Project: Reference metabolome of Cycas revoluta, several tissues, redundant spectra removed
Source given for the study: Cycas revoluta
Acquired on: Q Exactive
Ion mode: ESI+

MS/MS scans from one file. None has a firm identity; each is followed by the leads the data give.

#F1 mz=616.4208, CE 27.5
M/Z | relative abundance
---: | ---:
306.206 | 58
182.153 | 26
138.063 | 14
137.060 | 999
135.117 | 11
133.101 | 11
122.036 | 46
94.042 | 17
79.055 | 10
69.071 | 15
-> Ranked ion formulas (unconfirmed): C36H58NO7+ (95% of fragment height). Assuming C36H58NO7+: main product ions: 306.206 C18H28NO3+, 137.060 C8H9O2+.

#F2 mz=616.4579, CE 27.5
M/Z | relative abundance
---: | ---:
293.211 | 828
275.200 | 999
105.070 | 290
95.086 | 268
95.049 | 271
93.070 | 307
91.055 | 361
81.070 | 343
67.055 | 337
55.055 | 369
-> Low-mass fragments fit 105.070 C8H9+, 95.086 C7H11+, 95.049 C6H7O+, 93.070 C7H9+, 91.055 C7H7+, 81.070 C6H9+. Commonly read as 91.055 (benzyl or tropylium), though other structures fit.

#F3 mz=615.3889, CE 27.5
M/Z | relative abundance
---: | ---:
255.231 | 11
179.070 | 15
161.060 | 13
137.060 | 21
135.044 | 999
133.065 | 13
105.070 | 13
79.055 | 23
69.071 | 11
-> Ion formula probably C36H55O8+. (p = 0.58).
Chance of each structure for C36H54O8 [M+H]+: CCCCCC1CC(CC(O)CCCC2CC(CCCC(O)CC)OC(c3ccccc3O)O2)OC(c2ccccc2O)O1 0.10; something else 0.90
Peaks: 135.044 C8H7O2+

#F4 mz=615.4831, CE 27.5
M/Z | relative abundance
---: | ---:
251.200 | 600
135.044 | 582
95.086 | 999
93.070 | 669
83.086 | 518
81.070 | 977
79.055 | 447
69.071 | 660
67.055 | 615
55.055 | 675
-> Low-mass fragments fit 95.086 C7H11+, 93.070 C7H9+, 83.086 C6H11+, 81.070 C6H9+, 79.055 C6H7+, 67.055 C5H7+.

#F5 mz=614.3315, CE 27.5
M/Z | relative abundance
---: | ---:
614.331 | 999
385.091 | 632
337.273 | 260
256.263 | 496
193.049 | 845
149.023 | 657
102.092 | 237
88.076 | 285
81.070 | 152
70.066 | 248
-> Low-mass fragments fit 102.092 C5H12NO+, 88.076 C4H10NO+, 81.070 C6H9+, 70.066 C4H8N+. Commonly read as 70.066 (proline immonium), though other structures fit. Ranked ion formulas (unconfirmed): C34H48NO9+ (93% of fragment height).

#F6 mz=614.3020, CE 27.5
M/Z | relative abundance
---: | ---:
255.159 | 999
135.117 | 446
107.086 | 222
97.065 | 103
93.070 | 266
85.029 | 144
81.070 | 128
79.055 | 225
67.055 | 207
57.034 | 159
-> Ion formula probably C26H48NO15+. (p = 0.60).
Peaks: 255.159 C14H23O4+; 135.117 C10H15+; 107.086 C8H11+; 97.065 C6H9O+; 93.070 C7H9+; 85.029 C4H5O2+; 81.070 C6H9+; 79.055 C6H7+; 67.055 C5H7+; 57.034 C3H5O+

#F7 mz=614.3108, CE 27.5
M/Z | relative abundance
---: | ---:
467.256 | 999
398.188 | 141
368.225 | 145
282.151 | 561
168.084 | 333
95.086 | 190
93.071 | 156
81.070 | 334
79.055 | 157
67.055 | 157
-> Low-mass fragments fit 95.086 C7H11+, 93.071 C7H9+, 81.070 C6H9+, 79.055 C6H7+, 67.055 C5H7+.

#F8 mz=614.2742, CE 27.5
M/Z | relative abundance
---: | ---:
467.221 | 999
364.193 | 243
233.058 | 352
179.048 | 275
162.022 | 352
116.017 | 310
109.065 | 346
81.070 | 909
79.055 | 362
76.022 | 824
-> C28H44N3O10S+; most likely C28H43N3O10S as [M+H]+. No structure assigned. (p = 0.75).
Peaks: 467.221 C23H35N2O6S+; 364.193 C20H30NO3S+; 162.022 C5H8NO3S+; 116.017 C4H6NOS+; 109.065 C7H9O+; 81.070 C6H9+; 79.055 C6H7+; 76.022 C2H6NS+

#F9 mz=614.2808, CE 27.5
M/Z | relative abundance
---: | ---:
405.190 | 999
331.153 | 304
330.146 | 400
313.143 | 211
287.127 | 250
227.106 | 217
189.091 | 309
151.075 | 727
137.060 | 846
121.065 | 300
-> Ion formula probably C29H44NO13+. (p = 0.63).
Peaks: 405.190 C22H29O7+; 331.153 C19H23O5+; 330.146 C19H22O5+•; 313.143 C19H21O4+; 287.127 C17H19O4+; 227.106 C15H15O2+; 189.091 C12H13O2+; 151.075 C9H11O2+; 137.060 C8H9O2+; 121.065 C8H9O+

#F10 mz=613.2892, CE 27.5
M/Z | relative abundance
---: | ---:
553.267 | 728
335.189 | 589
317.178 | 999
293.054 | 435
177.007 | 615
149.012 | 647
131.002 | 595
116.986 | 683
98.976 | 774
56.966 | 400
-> Losses from the precursor: C2H4O2 to 553.267.

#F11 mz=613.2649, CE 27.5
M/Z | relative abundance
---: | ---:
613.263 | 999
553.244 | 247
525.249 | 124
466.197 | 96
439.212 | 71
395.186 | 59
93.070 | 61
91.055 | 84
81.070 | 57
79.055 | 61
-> Losses from the precursor: C2H4O2 to 553.244. Low-mass fragments fit 93.070 C7H9+, 91.055 C7H7+, 81.070 C6H9+, 79.055 C6H7+. Commonly read as 91.055 (benzyl or tropylium), though other structures fit.

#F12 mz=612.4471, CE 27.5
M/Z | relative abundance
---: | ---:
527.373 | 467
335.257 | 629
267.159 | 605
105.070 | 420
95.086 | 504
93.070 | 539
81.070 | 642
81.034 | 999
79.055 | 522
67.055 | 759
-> C34H62NO8+; most likely C34H58O8 as [M+NH4]+. No structure assigned. (p = 0.81).
Peaks: 527.373 C33H51O5+; 335.257 C21H35O3+; 267.159 C15H23O4+; 105.070 C8H9+; 95.086 C7H11+; 93.070 C7H9+; 81.070 C6H9+; 81.034 C5H5O+; 79.055 C6H7+; 67.055 C5H7+

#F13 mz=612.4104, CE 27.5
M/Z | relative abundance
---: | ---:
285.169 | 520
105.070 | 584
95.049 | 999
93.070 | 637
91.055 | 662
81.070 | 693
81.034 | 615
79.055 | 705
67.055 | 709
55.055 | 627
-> Ion formula probably C33H58NO9+. (p = 0.63).
Peaks: 285.169 C15H25O5+; 105.070 C8H9+; 95.049 C6H7O+; 93.070 C7H9+; 91.055 C7H7+; 81.070 C6H9+; 81.034 C5H5O+; 79.055 C6H7+; 67.055 C5H7+; 55.055 C4H7+

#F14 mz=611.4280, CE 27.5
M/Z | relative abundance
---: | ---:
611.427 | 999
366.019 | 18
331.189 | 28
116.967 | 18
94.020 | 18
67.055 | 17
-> Composition C36H60NaO6+; not identified further.

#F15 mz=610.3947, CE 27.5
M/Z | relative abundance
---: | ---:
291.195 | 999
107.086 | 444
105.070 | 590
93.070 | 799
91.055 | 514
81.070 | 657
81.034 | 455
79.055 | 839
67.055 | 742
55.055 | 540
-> C33H56NO9+; most likely C33H52O9 as [M+NH4]+. No structure assigned. (p = 0.88).
Peaks: 291.195 C18H27O3+; 107.086 C8H11+; 105.070 C8H9+; 93.070 C7H9+; 91.055 C7H7+; 81.070 C6H9+; 81.034 C5H5O+; 79.055 C6H7+; 67.055 C5H7+; 55.055 C4H7+

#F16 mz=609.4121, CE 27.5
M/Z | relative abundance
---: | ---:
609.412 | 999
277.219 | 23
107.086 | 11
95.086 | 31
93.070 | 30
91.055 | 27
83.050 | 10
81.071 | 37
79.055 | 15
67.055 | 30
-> Low-mass fragments fit 107.086 C8H11+, 95.086 C7H11+, 93.070 C7H9+, 91.055 C7H7+, 83.050 C5H7O+, 81.071 C6H9+, 79.055 C6H7+, 67.055 C5H7+. Commonly read as 91.055 (benzyl or tropylium), though other structures fit.

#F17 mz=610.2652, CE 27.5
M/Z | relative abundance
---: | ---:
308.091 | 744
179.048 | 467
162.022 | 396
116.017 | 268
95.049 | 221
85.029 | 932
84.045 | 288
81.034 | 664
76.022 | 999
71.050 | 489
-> Low-mass fragments fit 95.049 C6H7O+, 85.029 C4H5O2+, 84.045 C4H6NO+, 81.034 C5H5O+, 71.050 C4H7O+. Commonly read as 84.045 (glutamate or glutamine fragment), though other structures fit.

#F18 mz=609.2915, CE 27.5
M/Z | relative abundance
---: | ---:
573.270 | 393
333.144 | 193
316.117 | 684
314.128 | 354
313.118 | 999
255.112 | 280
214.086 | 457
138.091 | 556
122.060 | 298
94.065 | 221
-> Losses from the precursor: 2 H2O to 573.270. Low-mass fragments fit 138.091 C8H12NO+, 122.060 C7H8NO+, 94.065 C6H8N+. Ranked ion formulas (unconfirmed): C32H41N4O8+ (100% of fragment height).

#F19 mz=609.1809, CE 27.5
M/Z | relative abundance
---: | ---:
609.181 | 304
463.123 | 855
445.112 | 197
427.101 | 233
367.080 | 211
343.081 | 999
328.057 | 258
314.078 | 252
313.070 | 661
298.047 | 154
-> [M+H]+ of C28H32O15; a weak lead is COc1cc(-c2cc(=O)c3c(O)c(C4OC(CO)C(O)C(O)C4OC4OC(C)C(O)C(O)C4O)c(O)cc3o2)ccc1O or something close to it. Likely class: Flavonoids. (p = 0.52).
Chance of each structure for C28H32O15 [M+H]+: COc1cc(-c2cc(=O)c3c(O)c(C4OC(CO)C(O)C(O)C4OC4OC(C)C(O)C(O)C4O)c(O)cc3o2)ccc1O 0.08; COc1ccc(-c2cc(=O)c3c(O)c(C4OC(CO)C(O)C(O)C4OC4OC(C)C(O)C(O)C4O)c(O)cc3o2)cc1O (in silico) 0.05; COc1cc2oc(-c3ccc(O)c(O)c3)cc(=O)c2c(O)c1C1OC(CO)C(O)C(O)C1OC1OC(C)C(O)C(O)C1O 0.03; something else 0.84
Peaks: 609.181 precursor; 463.123 C22H23O11+; 445.112 C22H21O10+; 427.101 C22H19O9+; 367.080 C20H15O7+; 343.081 C18H15O7+; 328.057 C17H12O7+•; 314.078 C17H14O6+•; 313.070 C17H13O6+; 298.047 C16H10O6+•

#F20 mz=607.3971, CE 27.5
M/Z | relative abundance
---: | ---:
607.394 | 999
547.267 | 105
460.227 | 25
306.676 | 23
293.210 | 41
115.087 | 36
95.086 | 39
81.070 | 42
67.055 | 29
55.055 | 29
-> Low-mass fragments fit 115.087 C5H11N2O+, 95.086 C7H11+, 81.070 C6H9+, 67.055 C5H7+, 55.055 C4H7+.

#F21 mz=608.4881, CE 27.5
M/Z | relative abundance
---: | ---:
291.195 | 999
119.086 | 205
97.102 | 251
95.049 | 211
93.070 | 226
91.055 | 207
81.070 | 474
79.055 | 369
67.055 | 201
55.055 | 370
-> Ion formula probably C36H66NO6+. (p = 0.67).
Peaks: 291.195 C18H27O3+; 119.086 C9H11+; 97.102 C7H13+; 95.049 C6H7O+; 93.070 C7H9+; 91.055 C7H7+; 81.070 C6H9+; 79.055 C6H7+; 67.055 C5H7+; 55.055 C4H7+

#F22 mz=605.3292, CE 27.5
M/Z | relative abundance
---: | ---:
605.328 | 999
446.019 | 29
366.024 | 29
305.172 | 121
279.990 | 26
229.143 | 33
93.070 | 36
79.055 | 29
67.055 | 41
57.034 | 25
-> Ion formula probably C31H50NaO10+. (p = 0.52).
Chance of each structure for C31H50O10 [M+Na]+: CCC(OC)C(C)C1OC1C(O)C(C)(O)C=CC=C(C)C1OC(=O)CC(O)CCC(C)(O)C(OC(C)=O)C=CC1C 0.14; something else 0.86
Peaks: 605.328 precursor; 305.172 C16H26NaO4+; 229.143 C12H21O4+; 93.070 C7H9+; 79.055 C6H7+; 67.055 C5H7+; 57.034 C3H5O+

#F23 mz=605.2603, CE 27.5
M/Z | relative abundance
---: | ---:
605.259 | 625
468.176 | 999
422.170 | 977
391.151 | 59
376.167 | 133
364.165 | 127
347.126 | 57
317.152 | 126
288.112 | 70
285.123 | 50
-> Ranked ion formulas (unconfirmed): C23H47N2O12P2+ (100% of fragment height).

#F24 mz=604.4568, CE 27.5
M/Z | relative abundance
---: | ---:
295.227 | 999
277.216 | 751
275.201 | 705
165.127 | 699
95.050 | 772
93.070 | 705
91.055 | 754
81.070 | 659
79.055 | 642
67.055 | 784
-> C36H62NO6+; most likely C36H58O6 as [M+NH4]+. No structure assigned. (p = 0.85).
Peaks: 295.227 C18H31O3+; 277.216 C18H29O2+; 275.201 C18H27O2+; 165.127 C11H17O+; 95.050 C6H7O+; 93.070 C7H9+; 91.055 C7H7+; 81.070 C6H9+; 79.055 C6H7+; 67.055 C5H7+

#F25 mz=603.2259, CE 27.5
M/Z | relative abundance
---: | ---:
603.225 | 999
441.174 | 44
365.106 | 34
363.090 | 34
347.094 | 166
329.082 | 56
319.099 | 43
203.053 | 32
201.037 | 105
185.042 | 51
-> C25H40NaO15+; most likely C25H40O15 as [M+Na]+. No structure assigned. (p = 0.76).
Peaks: 603.225 precursor; 441.174 C19H30NaO10+; 365.106 C12H22NaO11+; 363.090 C12H20NaO11+; 347.094 C12H20NaO10+; 329.082 C21H13O4+; 319.099 C11H20NaO9+; 203.053 C6H12NaO6+; 201.037 C6H10NaO6+; 185.042 C6H10NaO5+

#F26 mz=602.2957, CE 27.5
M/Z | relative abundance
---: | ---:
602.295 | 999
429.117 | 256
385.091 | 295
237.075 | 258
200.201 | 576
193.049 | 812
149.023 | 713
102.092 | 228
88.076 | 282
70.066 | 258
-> Low-mass fragments fit 102.092 C5H12NO+, 88.076 C4H10NO+, 70.066 C4H8N+. Commonly read as 70.066 (proline immonium), though other structures fit.

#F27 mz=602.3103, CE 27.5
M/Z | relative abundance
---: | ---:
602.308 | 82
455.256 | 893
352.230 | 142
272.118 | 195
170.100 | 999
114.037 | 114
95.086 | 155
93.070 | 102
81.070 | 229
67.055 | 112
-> Low-mass fragments fit 95.086 C7H11+, 93.070 C7H9+, 81.070 C6H9+, 67.055 C5H7+.

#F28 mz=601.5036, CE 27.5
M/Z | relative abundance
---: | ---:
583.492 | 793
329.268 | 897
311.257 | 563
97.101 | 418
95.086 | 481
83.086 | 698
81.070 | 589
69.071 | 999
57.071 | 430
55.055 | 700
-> Ion formula probably C35H69O7+.
Peaks: 583.492 C35H67O6+; 329.268 C19H37O4+; 311.257 C19H35O3+; 97.101 C7H13+; 95.086 C7H11+; 83.086 C6H11+; 81.070 C6H9+; 69.071 C5H9+; 57.071 C4H9+; 55.055 C4H7+

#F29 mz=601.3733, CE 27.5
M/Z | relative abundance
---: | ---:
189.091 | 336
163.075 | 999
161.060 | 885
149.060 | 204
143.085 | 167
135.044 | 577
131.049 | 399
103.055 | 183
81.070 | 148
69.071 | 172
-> Ion formula probably C35H53O8+. (p = 0.60).
Chance of each structure for C35H52O8 [M+H]+: CCC1OC2(CCC1C)CC1CC(CC=C(C)CC(C)C=CC=C3C(OC(C)C)OC4C(O)C(C)=CC(C(=O)O1)C34O)O2 0.17; something else 0.83
Peaks: 189.091 C12H13O2+; 163.075 C10H11O2+; 161.060 C10H9O2+; 149.060 C9H9O2+; 143.085 C11H11+; 135.044 C8H7O2+; 131.049 C9H7O+; 103.055 C8H7+; 81.070 C6H9+; 69.071 C5H9+

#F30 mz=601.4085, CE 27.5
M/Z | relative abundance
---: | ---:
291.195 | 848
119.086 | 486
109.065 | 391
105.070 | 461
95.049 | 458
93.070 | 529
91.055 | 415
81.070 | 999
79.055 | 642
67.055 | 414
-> Low-mass fragments fit 119.086 C9H11+, 109.065 C7H9O+, 105.070 C8H9+, 95.049 C6H7O+, 93.070 C7H9+, 91.055 C7H7+, 81.070 C6H9+, 79.055 C6H7+, 67.055 C5H7+. Commonly read as 91.055 (benzyl or tropylium), though other structures fit. Ranked ion formulas (unconfirmed): C36H57O7+ (95% of fragment height).

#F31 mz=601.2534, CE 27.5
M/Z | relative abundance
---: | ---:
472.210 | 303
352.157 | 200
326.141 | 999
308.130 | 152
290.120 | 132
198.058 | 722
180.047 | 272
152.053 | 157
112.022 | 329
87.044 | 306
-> Losses from the precursor: C5H7NO3 to 472.210. Low-mass fragments fit 87.044 C4H7O2+. Ranked ion formulas (unconfirmed): C26H41N4O10S+ (100% of fragment height).

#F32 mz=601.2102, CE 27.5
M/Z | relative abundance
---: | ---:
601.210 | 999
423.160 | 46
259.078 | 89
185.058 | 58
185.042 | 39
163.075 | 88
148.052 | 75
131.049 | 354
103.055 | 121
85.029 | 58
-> Low-mass fragments fit 103.055 C8H7+, 85.029 C4H5O2+. Ranked ion formulas (unconfirmed): C25H38NaO15+ (89% of fragment height).

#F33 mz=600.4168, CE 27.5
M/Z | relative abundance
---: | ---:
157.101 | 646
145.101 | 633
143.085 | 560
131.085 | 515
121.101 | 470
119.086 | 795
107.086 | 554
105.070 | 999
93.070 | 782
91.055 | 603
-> Low-mass fragments fit 157.101 C12H13+, 145.101 C11H13+, 143.085 C11H11+, 131.085 C10H11+, 121.101 C9H13+, 119.086 C9H11+, 107.086 C8H11+, 105.070 C8H9+, 93.070 C7H9+, 91.055 C7H7+. Commonly read as 91.055 (benzyl or tropylium), though other structures fit. Ranked ion formulas (unconfirmed): C36H59NO4P+ (100% of fragment height).

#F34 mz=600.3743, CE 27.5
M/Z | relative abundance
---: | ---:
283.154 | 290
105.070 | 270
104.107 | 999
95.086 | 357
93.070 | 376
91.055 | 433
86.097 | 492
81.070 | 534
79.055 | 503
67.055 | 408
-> Ion formula probably C31H54NO10+. (p = 0.85).
Peaks: 283.154 C15H23O5+; 105.070 C8H9+; 104.107 C5H14NO+; 95.086 C7H11+; 93.070 C7H9+; 91.055 C7H7+; 86.097 C5H12N+; 81.070 C6H9+; 79.055 C6H7+; 67.055 C5H7+
